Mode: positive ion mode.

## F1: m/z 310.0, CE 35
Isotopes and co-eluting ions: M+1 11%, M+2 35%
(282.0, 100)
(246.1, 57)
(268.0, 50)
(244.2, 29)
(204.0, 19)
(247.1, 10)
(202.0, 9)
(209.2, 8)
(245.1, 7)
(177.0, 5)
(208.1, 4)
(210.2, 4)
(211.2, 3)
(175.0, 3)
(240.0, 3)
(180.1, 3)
Reads as inorganic or metal-containing ion. A better scan would help confirm this. Eluted at 5.8 min.

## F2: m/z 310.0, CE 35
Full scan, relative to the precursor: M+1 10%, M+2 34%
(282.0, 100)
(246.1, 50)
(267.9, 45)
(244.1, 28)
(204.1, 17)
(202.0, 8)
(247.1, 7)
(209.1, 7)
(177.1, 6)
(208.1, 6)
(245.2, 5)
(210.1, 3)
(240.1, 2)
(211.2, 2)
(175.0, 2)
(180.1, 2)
Reads as inorganic or metal-containing ion. A better scan would help confirm this. Eluted at 6.0 min.

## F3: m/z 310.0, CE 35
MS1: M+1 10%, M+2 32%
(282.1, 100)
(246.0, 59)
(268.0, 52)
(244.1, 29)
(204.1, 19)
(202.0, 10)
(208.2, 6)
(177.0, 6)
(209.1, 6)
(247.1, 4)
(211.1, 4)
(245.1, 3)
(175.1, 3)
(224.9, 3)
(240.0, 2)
Reads as inorganic or metal-containing ion. A better scan would help confirm this. Eluted at 5.8 min.

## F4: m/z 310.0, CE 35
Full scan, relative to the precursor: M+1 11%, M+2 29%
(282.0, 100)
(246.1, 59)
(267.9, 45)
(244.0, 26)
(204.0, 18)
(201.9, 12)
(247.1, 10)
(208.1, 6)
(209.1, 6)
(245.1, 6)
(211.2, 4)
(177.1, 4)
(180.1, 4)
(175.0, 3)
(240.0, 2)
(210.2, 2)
Reads as inorganic or metal-containing ion. A better scan would help confirm this. Eluted at 5.7 min.

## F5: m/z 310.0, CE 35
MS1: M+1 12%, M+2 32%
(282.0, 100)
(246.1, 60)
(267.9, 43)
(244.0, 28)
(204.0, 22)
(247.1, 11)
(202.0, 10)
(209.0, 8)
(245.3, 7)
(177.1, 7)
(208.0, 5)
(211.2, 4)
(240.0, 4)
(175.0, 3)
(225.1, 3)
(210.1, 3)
Reads as inorganic or metal-containing ion. A better scan would help confirm this. Eluted at 5.8 min.

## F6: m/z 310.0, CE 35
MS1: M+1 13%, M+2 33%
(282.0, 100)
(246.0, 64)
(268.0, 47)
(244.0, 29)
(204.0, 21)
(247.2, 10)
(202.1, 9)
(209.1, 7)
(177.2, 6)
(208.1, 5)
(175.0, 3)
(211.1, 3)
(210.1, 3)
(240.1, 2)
Reads as inorganic or metal-containing ion. A better scan would help confirm this. Eluted at 5.8 min.

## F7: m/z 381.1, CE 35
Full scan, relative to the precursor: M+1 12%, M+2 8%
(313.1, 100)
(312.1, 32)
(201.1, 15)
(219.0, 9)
Reads as inorganic or metal-containing ion. A better scan would help confirm this. Eluted at 6.7 min.

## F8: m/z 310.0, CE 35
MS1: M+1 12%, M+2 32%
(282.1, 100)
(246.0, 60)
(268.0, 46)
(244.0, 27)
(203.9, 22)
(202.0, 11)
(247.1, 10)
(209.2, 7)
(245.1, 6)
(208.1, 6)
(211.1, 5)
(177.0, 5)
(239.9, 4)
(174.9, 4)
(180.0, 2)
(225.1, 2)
Reads as inorganic or metal-containing ion. A better scan would help confirm this. Eluted at 5.7 min.

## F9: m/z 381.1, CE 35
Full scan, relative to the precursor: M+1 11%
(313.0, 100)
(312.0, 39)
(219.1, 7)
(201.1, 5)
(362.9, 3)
Reads as inorganic or metal-containing ion. A better scan would help confirm this. Eluted at 6.4 min.

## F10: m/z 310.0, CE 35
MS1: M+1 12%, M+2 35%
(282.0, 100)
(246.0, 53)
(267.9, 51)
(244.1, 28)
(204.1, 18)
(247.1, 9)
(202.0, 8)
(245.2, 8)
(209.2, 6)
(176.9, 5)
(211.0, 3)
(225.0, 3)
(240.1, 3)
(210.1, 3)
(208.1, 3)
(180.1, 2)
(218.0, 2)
Reads as inorganic or metal-containing ion. A better scan would help confirm this. Eluted at 6.0 min.

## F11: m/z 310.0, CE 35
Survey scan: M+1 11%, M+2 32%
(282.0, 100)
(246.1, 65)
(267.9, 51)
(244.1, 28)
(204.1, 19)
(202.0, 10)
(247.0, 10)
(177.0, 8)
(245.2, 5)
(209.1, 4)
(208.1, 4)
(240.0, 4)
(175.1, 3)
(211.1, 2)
Reads as inorganic or metal-containing ion. A better scan would help confirm this. Eluted at 6.1 min.

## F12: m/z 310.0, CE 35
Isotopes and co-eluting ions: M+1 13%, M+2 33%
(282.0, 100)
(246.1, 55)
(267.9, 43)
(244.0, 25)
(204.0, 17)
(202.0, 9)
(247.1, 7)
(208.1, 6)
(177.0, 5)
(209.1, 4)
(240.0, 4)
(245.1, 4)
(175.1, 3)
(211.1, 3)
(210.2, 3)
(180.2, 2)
Reads as inorganic or metal-containing ion. A better scan would help confirm this. Eluted at 5.7 min.

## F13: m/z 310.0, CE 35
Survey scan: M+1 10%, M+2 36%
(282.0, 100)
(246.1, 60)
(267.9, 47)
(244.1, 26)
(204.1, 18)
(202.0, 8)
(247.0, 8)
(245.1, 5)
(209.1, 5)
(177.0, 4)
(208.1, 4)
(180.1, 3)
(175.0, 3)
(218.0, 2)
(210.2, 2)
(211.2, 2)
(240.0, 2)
Reads as inorganic or metal-containing ion. A better scan would help confirm this. Eluted at 5.6 min.

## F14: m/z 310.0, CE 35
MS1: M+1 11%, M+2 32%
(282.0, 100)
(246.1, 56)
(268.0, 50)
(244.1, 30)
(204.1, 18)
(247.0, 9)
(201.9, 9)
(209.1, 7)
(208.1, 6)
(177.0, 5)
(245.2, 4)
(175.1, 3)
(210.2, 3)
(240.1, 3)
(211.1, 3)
Reads as inorganic or metal-containing ion. A better scan would help confirm this. Eluted at 6.0 min.

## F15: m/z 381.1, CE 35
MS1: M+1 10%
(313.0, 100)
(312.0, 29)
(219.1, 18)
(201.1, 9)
Reads as inorganic or metal-containing ion. A better scan would help confirm this. Eluted at 6.4 min.

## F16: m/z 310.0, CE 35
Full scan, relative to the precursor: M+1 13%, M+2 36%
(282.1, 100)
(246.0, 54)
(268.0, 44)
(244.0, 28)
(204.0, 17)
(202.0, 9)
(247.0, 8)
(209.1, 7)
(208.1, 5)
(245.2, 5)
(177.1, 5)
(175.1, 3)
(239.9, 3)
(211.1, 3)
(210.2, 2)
Reads as inorganic or metal-containing ion. A better scan would help confirm this. Eluted at 5.9 min.

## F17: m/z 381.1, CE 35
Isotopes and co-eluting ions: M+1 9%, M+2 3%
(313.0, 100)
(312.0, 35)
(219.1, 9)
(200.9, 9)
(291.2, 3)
Reads as inorganic or metal-containing ion. A better scan would help confirm this. Eluted at 6.4 min.

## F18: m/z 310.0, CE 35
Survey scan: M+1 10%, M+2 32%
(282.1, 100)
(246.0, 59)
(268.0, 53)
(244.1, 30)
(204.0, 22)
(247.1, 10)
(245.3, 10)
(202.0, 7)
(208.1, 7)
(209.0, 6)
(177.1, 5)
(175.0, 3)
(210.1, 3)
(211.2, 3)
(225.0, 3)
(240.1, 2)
Reads as inorganic or metal-containing ion. A better scan would help confirm this. Eluted at 5.9 min.

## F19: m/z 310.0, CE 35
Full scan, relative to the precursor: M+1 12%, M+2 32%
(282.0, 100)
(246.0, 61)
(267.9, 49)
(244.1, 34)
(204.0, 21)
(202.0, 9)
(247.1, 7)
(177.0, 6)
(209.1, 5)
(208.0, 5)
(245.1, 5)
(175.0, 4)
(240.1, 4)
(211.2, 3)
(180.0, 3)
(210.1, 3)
Reads as inorganic or metal-containing ion. A better scan would help confirm this. Eluted at 5.9 min.

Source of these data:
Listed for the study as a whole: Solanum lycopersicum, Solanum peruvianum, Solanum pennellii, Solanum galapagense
MS platform: LTQ-FT (Thermo Fisher Scientific)
Sample metadata: cultivar: LA0372; organism: Solanum peruvianum; tissue: fruit
Title: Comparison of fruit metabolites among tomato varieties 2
